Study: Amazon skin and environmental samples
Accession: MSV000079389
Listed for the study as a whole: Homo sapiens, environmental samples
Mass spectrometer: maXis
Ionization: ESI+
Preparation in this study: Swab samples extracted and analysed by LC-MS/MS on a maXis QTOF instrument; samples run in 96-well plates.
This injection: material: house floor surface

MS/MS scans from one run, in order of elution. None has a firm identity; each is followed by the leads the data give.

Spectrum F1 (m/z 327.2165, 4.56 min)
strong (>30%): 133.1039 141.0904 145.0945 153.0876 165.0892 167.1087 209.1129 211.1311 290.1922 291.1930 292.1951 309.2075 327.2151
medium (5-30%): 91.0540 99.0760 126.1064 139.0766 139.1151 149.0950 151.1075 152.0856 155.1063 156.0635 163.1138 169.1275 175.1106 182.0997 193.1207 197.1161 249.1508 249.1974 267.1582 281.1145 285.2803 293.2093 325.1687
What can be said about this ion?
Main product ions: 309.2075 C18H29O4+, 197.1161 C11H17O3+, 175.1106 C12H15O+, 155.1063 C9H15O2+, 141.0904 C8H13O2+, 91.0540 C7H7+. Tentative composition C18H31O5+. Much of the strong signal is not assigned to this ion.

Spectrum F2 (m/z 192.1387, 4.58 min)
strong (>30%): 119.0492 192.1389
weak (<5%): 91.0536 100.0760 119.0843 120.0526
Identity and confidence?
Composition C12H18NO+; not identified further. A better scan would help confirm this.

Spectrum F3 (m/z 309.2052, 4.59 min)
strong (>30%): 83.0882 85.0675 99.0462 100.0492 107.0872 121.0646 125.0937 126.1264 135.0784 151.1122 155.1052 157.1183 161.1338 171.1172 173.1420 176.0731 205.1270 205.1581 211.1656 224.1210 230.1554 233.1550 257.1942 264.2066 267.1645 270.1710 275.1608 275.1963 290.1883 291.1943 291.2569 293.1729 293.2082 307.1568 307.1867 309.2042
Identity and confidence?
Tentative composition C18H29O4+. A better scan would help confirm this. Much of the strong signal is not assigned to this ion.

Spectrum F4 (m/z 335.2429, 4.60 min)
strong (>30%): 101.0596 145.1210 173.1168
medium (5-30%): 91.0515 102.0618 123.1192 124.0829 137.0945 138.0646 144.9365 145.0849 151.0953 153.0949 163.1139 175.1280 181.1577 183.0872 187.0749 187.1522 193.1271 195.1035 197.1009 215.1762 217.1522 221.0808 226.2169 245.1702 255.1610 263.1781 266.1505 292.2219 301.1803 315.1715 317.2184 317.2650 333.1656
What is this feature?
Peaks explained: 183.0872 C6H15O6+, 173.1168 C9H17O3+, 145.0849 C7H13O3+, 101.0596 C5H9O2+. Tentative composition C17H35O6+.

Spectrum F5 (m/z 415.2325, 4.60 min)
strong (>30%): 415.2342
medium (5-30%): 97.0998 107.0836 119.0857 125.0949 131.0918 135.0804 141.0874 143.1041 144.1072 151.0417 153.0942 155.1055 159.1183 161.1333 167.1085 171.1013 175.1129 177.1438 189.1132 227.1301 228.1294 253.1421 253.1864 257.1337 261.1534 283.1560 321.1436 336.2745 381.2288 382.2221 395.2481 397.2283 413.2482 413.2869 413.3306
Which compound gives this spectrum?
Composition C21H35O8+; not identified further. This ion alone may not settle the call.

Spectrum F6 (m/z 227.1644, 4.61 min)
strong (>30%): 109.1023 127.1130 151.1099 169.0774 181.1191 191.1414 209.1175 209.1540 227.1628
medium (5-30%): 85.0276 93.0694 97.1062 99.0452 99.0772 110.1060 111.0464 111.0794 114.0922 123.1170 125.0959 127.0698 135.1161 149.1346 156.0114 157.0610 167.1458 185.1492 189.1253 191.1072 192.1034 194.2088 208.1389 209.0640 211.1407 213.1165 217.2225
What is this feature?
Peaks explained: 209.1540 C13H21O2+, 135.1161 C10H15+, 125.0959 C8H13O+, 123.1170 C9H15+, 111.0794 C7H11O+, 85.0276 C4H5O2+. Composition C13H23O3+; not identified further. Much of the strong signal is not assigned to this ion.

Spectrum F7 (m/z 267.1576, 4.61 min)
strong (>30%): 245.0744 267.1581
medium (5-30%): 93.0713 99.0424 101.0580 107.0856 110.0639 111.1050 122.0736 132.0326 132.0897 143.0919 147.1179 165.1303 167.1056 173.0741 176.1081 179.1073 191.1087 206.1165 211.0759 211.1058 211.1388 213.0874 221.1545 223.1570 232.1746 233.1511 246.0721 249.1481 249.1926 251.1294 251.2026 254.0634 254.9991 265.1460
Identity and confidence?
Tentative composition C13H24NaO4+. A better scan would help confirm this.

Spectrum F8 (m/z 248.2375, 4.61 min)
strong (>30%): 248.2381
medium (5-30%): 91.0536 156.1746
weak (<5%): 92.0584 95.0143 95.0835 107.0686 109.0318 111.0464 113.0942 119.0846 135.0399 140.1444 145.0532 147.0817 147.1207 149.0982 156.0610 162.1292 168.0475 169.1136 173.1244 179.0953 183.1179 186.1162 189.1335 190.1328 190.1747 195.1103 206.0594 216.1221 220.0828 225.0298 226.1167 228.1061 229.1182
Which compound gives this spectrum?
Composition C17H30N+; not identified further.

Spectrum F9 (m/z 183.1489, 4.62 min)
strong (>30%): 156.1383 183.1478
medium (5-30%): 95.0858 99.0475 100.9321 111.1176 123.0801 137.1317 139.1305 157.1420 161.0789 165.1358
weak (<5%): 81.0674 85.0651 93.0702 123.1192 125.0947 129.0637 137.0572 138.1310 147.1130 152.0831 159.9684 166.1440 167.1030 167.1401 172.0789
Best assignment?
Assigned ions: 156.1383 C9H18NO+, 95.0858 C7H11+. Ion C10H19N2O+, likely [M+H]+ of C10H18N2O; structure open.

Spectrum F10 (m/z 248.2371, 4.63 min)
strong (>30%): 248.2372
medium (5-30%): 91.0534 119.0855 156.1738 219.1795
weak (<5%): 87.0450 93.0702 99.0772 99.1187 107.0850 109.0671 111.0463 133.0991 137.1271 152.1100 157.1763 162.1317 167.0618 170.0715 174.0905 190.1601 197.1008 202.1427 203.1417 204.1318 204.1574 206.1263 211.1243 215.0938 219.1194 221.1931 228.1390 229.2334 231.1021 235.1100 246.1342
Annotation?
Fragments: 156.1738 C10H22N+, 91.0534 C7H7+. Tentative composition C17H30N+.

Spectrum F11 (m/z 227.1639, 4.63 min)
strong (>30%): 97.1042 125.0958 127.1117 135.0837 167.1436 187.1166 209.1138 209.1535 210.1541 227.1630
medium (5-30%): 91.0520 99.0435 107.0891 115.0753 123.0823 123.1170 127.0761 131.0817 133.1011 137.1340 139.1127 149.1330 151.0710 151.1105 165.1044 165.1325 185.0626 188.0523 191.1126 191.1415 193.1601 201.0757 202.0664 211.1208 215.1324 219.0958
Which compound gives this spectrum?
Assigned ions: 209.1535 C13H21O2+, 167.1436 C11H19O+, 125.0958 C8H13O+. Composition C13H23O3+; not identified further.

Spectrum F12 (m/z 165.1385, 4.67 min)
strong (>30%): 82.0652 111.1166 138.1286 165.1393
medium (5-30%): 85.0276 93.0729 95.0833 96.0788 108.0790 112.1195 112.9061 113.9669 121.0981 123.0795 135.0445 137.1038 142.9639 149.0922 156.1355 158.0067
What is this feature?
Ion C10H17N2+, likely [M+H]+ of C10H16N2; structure open. A better scan would help confirm this.

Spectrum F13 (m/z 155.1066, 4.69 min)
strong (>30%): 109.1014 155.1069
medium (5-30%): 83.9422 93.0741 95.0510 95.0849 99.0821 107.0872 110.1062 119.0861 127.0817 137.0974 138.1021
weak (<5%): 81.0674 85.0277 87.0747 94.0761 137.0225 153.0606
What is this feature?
Ion C9H15O2+, likely [M+H]+ of C9H14O2; structure open. Class: Lactones. A better scan would help confirm this.
Candidates for C9H14O2 [M+H]+, with the chance of each: Octahydrocoumarin, trans-(-)-, O=C1CCC2CCCCC2O1 (0.30); 5-pent-1-enyloxolan-2-one, CCCC=CC1CCC(=O)O1 (0.16); 5-(3-methylbut-1-enyl)oxolan-2-one, CC(C)C=CC1CCC(=O)O1 (0.04); 5-(2,2-dimethylcyclopropyl)oxolan-2-one, CC1(C)CC1C1CCC(=O)O1 (0.03); something else (0.47)

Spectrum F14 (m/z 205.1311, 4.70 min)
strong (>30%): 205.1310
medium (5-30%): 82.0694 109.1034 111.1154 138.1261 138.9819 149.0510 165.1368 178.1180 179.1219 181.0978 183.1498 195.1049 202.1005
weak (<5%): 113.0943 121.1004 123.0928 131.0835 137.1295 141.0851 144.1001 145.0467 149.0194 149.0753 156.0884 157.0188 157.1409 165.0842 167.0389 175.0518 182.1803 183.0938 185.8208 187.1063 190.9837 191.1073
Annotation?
Tentative composition C10H18N2NaO+. This ion alone may not settle the call.

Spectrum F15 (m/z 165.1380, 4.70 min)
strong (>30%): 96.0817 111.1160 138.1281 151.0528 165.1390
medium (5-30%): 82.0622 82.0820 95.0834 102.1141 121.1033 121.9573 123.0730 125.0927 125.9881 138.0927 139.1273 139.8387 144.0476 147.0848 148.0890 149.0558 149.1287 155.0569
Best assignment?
Tentative composition C10H17N2+. A better scan would help confirm this.
